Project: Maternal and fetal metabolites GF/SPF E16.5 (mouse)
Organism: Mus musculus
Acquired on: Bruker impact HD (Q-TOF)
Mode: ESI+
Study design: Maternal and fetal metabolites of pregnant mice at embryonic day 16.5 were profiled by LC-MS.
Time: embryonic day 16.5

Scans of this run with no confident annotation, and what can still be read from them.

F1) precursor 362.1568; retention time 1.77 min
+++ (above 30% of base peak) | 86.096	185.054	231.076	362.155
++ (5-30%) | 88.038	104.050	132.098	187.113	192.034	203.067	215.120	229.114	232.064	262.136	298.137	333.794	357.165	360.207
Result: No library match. No confident formula. Low-mass fragments fit 86.096 C5H12N+. Often a marker: 86.096 (leucine or isoleucine immonium); isomers are possible.

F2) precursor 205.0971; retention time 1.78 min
+++ (above 30% of base peak) | 188.070 [C11H10NO2+ (loss of NH3)]
++ (5-30%) | 118.065 [C8H8N+ from *c1c[nH]c2ccccc12]	132.079 [C9H10N+ from *Cc1c[nH]c2ccccc12]	144.077	146.059 [C9H8NO+ (loss of C2H5NO)]	189.074	198.995	205.096 [C11H13N2O2+ precursor]
+ (below 5%) | 116.069	117.072	132.060	144.101	145.129	147.071	159.092 [C10H11N2+ tryptophan immonium]	160.080	170.055	182.111
Result: [M+H]+ of C11H12N2O2, probably Tryptophan, NC(Cc1c[nH]c2ccccc12)C(=O)O.
Candidates for C11H12N2O2 [M+H]+, with the chance of each: Tryptophan, NC(Cc1c[nH]c2ccccc12)C(=O)O: 81% | none of these: 19%

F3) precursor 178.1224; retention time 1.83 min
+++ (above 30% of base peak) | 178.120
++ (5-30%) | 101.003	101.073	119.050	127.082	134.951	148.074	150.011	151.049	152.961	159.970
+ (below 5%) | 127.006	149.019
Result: C11H16NO+; most likely C11H15NO as [M+H]+. No structure assigned.

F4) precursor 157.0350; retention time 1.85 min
+++ (above 30% of base peak) | 79.020 [C2H7OS+ (loss of C2H6OS)]
++ (5-30%) | 83.038	83.062	98.969	106.993	111.984	116.982	125.000	132.979	135.129	139.002	142.068	153.001	153.952
+ (below 5%) | 130.068
Result: Ion formula probably C4H13O2S2+. The call may need more than this one scan.

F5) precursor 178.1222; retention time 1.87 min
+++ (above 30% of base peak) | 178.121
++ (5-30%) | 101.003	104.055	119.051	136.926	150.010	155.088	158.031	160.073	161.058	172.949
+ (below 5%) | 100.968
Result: Ion formula probably C11H16NO+. A better scan would help confirm this.

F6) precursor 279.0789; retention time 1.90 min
+++ (above 30% of base peak) | 120.080 [C8H10N+]	132.011 [C4H6NO2S+]	148.075 [C9H10NO+]	190.031 [C10H8NOS+ (loss of C3H7NO2)]	279.078 [C13H15N2O3S+ precursor]
++ (5-30%) | 86.009	130.063	134.059 [C8H8NO+]	146.025	146.059 [C9H8NO+]	149.077	159.065	160.077	166.084 [C9H12NO2+]	189.023	191.034	192.046 [C10H10NOS+ (loss of C3H5NO2)]	235.105 [C12H15N2O3+ (loss of CS)]
Result: [M+H]+ of C13H14N2O3S; best candidate, uncertain: O=C(O)C1CSC(Cc2c[nH]c3ccc(O)cc23)N1. Class: Carboxylic acids and derivatives.
Candidates for C13H14N2O3S [M+H]+, with the chance of each: O=C(O)C1CSC(Cc2c[nH]c3ccc(O)cc23)N1: 65% | none of these: 35%

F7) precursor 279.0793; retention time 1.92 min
+++ (above 30% of base peak) | 132.010 [C4H6NO2S+]	148.075 [C9H10NO+]	279.079 [C13H15N2O3S+ precursor]
++ (5-30%) | 86.004	120.082	133.009 [C8H5S+]	134.062	146.028	146.060 [C9H8NO+]	149.024 [C8H5O3+]	149.076	160.074 [C10H10NO+]	166.086 [C9H12NO2+]	173.028	174.031	174.082	190.033 [C10H8NOS+ (loss of C3H7NO2)]	191.037
Result: [M+H]+ of C13H14N2O3S; best candidate, uncertain: O=C(O)C1CSC(Cc2c[nH]c3ccc(O)cc23)N1. Class: Carboxylic acids and derivatives.
Candidates for C13H14N2O3S [M+H]+, with the chance of each: O=C(O)C1CSC(Cc2c[nH]c3ccc(O)cc23)N1: 65% | none of these: 35%

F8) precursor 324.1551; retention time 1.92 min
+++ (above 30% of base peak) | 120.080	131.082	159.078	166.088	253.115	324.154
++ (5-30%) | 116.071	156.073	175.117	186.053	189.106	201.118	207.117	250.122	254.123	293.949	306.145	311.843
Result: Ion formula probably C15H22N3O5+.
